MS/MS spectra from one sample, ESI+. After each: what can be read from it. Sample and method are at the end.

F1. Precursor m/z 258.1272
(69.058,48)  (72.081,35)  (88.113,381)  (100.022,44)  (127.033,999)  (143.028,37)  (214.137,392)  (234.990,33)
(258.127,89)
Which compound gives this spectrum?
Losses from the precursor: CO2 to 214.137. Fragments with one fitting formula: 88.113 C5H14N+. Observed at 1.1 min.

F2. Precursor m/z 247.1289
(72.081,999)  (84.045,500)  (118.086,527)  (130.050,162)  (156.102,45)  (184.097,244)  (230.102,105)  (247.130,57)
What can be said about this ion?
Fragment formulas: 118.086 C5H12NO2+, 72.081 C4H10N+. [M+H]+ of C10H18N2O5, probably gamma-glutamylvaline, CC(C)C(NC(=O)CCC(N)C(=O)O)C(=O)O. Class: Carboxylic acids and derivatives. Estimated probability 0.71. Observed at 1.4 min.
Chance of each structure for C10H18N2O5 [M+H]+: gamma-glutamylvaline, CC(C)C(NC(=O)CCC(N)C(=O)O)C(=O)O, p=71%; 2-amino-5-[[(1S)-1-carboxybutyl]amino]-5-oxopentanoic acid, CCCC(NC(=O)CCC(N)C(=O)O)C(=O)O, p=4%; something else, p=25%

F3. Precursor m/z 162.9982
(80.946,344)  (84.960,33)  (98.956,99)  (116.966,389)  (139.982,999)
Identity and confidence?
Likely inorganic or metal-containing ion. Estimated probability 0.80. Observed at 1.4 min.

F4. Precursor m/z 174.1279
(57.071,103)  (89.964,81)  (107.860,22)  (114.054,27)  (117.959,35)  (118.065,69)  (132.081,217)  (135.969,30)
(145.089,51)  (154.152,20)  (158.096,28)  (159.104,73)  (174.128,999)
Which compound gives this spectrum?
Fragment formulas: 158.096 C11H12N+, 132.081 C9H10N+, 118.065 C8H8N+, 57.071 C4H9+. [M+H]+ of C12H15N; best candidate, uncertain: 2,2,4-Trimethyl-1,2-dihydroquinoline, CC1=CC(C)(C)Nc2ccccc21. Estimated probability 0.63. Observed at 1.2 min.
Chance of each structure for C12H15N [M+H]+: 2,2,4-Trimethyl-1,2-dihydroquinoline, CC1=CC(C)(C)Nc2ccccc21, p=63%; 3-tert-butyl-1H-indole, CC(C)(C)c1c[nH]c2ccccc12, p=6%; 2-tert-butyl-3H-indole, CC(C)(C)C1=Nc2ccccc2C1, p=4%; something else, p=27%

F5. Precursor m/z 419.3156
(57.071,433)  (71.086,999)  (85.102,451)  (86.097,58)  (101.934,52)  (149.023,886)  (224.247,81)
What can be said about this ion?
Tentative formulas, best first: C26H43O4+, score 0.80. Top candidate: [M+H]+ of C26H42O4. Assuming C26H43O4+: fragment formulas: 149.023 C8H5O3+, 85.102 C6H13+, 71.086 C5H11+. Observed at 1.4 min.

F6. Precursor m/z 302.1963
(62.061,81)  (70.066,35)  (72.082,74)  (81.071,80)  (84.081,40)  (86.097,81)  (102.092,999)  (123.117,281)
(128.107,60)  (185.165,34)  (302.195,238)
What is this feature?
Main product ions: 123.117 C9H15+, 102.092 C5H12NO+, 86.097 C5H12N+, 62.061 C2H8NO+. [M+H]+ of C15H27NO5; best candidate, uncertain: CC1(C)CC(OC(=O)CCC(=O)O)CC(C)(C)N1CCO. Estimated probability 0.64. Observed at 1.3 min.
Chance of each structure for C15H27NO5 [M+H]+: CC1(C)CC(OC(=O)CCC(=O)O)CC(C)(C)N1CCO, p=64%; CC1(C)CC(O)CC(C)(C)N1CCOC(=O)CCC(=O)O, p=5%; CCON1C(C)(C)CC(OC(=O)CCC(=O)O)CC1(C)C, p=4%; CC(O)N1C(C)(C)CC(OC(=O)CCC(=O)O)CC1(C)C, p=3%; something else, p=24%

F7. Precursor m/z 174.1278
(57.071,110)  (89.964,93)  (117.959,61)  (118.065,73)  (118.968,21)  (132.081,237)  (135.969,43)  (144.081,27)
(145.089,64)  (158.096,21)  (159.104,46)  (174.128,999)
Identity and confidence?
Main product ions: 144.081 C10H10N+, 132.081 C9H10N+, 118.065 C8H8N+, 57.071 C4H9+. [M+H]+ of C12H15N; best candidate, uncertain: 2,2,4-Trimethyl-1,2-dihydroquinoline, CC1=CC(C)(C)Nc2ccccc21. Estimated probability 0.65. Observed at 1.4 min.
Chance of each structure for C12H15N [M+H]+: 2,2,4-Trimethyl-1,2-dihydroquinoline, CC1=CC(C)(C)Nc2ccccc21, p=65%; 3-tert-butyl-1H-indole, CC(C)(C)c1c[nH]c2ccccc12, p=6%; 2-tert-butyl-3H-indole, CC(C)(C)C1=Nc2ccccc2C1, p=4%; something else, p=25%

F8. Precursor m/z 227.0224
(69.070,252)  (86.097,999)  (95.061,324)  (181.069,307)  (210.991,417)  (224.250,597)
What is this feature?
Likely inorganic or metal-containing ion. A better scan would help confirm this. Estimated probability 0.78. Observed at 1.2 min.

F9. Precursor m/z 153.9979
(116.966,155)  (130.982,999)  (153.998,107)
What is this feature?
Likely inorganic or metal-containing ion. Estimated probability 0.80. Observed at 1.4 min.

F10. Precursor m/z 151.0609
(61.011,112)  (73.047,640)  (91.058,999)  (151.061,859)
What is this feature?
Fragments: 91.058 C4H11S+, 61.011 C2H5S+. Best ion formula, uncertain: C6H15S2+. Estimated probability 0.65. Observed at 1.3 min.
Chance of each structure for C6H15S2 [M]+: CC[S+](CC)CCS (in silico), p=20%; something else, p=80%

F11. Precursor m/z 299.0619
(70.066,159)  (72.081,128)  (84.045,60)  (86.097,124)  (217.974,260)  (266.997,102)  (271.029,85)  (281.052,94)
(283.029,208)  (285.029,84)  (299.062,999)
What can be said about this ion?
Losses from the precursor: H2O to 281.052. Fragments with one fitting formula: 86.097 C5H12N+, 72.081 C4H10N+, 70.066 C4H8N+. Observed at 1.2 min.

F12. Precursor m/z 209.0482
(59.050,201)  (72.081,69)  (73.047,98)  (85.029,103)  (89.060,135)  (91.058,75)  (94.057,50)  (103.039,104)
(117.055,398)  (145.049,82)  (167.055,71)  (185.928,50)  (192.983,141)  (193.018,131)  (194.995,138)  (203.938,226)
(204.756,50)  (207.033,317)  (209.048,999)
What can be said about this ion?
Likely siloxane background ion. A better scan would help confirm this. Estimated probability 0.93. Observed at 1.2 min.

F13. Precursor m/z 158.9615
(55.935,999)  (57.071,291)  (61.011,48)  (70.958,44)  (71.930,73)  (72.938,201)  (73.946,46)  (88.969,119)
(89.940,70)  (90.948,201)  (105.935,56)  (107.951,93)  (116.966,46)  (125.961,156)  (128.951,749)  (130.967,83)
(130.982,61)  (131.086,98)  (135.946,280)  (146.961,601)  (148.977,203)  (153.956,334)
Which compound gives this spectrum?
Likely inorganic or metal-containing ion. Estimated probability 0.80. Observed at 1.4 min.

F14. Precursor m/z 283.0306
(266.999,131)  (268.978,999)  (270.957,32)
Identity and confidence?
Likely inorganic or metal-containing ion. Estimated probability 0.80. Observed at 1.3 min.

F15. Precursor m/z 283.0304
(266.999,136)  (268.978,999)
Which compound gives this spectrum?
Likely inorganic or metal-containing ion. Estimated probability 0.80. Observed at 1.4 min.

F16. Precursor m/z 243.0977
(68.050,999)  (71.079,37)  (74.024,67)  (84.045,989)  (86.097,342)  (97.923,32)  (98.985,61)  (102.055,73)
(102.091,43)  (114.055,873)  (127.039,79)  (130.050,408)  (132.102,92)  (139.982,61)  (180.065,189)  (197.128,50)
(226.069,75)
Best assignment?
Assigned ions: 84.045 C4H6NO+, 68.050 C4H6N+. [M+H]+ of C10H14N2O5, probably C#CCC(NC(=O)CCC(N)C(=O)O)C(=O)O. Class: Carboxylic acids and derivatives. Estimated probability 0.72. Observed at 1.3 min.
Chance of each structure for C10H14N2O5 [M+H]+: C#CCC(NC(=O)CCC(N)C(=O)O)C(=O)O, p=72%; something else, p=28%

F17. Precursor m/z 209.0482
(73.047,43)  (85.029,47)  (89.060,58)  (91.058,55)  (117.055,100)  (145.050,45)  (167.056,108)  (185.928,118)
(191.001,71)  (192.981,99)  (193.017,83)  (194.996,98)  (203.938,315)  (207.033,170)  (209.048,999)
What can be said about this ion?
Likely siloxane background ion. A better scan would help confirm this. Estimated probability 0.93. Observed at 1.3 min.

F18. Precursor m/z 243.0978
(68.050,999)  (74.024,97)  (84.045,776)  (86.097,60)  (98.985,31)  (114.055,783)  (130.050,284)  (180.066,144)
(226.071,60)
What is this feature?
Peaks explained: 130.050 C5H8NO3+, 114.055 C5H8NO2+, 84.045 C4H6NO+, 68.050 C4H6N+. [M+H]+ of C10H14N2O5, probably C#CCC(NC(=O)CCC(N)C(=O)O)C(=O)O. Estimated probability 0.73. Observed at 1.2 min.
Chance of each structure for C10H14N2O5 [M+H]+: C#CCC(NC(=O)CCC(N)C(=O)O)C(=O)O, p=73%; something else, p=27%

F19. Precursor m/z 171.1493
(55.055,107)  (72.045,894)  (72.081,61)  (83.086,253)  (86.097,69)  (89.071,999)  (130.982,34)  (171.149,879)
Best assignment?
Assigned ions: 89.071 C3H9N2O+, 86.097 C5H12N+, 83.086 C6H11+, 72.081 C4H10N+, 72.045 C3H6NO+, 55.055 C4H7+. Likely formula C9H18N2O ([M+H]+, ion C9H19N2O+). Estimated probability 0.89. Observed at 1.2 min.
Chance of each structure for C9H18N2O [M+H]+: 3-Cyclohexyl-1,1-dimethylurea, CN(C)C(=O)NC1CCCCC1, p=28%; something else, p=72%

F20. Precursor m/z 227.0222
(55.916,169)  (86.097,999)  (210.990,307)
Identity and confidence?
Likely inorganic or metal-containing ion. A better scan would help confirm this. Estimated probability 0.78. Observed at 1.4 min.

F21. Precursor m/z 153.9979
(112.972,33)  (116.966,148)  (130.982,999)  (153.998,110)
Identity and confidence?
Likely inorganic or metal-containing ion. Estimated probability 0.80. Observed at 1.3 min.

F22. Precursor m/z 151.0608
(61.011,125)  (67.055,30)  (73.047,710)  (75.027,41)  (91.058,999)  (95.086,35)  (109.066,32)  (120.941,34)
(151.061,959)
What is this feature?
Peaks explained: 91.058 C4H11S+, 61.011 C2H5S+. Best ion formula, uncertain: C6H15S2+. Estimated probability 0.59. Observed at 1.4 min.
Chance of each structure for C6H15S2 [M]+: CCC[S+](C)CCS (in silico), p=17%; something else, p=83%

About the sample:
Species: Desmonostoc sp. PCC 7906
Instrument: Q Exactive HF
Preparation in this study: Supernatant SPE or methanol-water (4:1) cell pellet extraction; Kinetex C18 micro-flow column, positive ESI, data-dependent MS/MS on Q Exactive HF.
Material: cell pellet
Extract: methanol-water (4:1)
Method: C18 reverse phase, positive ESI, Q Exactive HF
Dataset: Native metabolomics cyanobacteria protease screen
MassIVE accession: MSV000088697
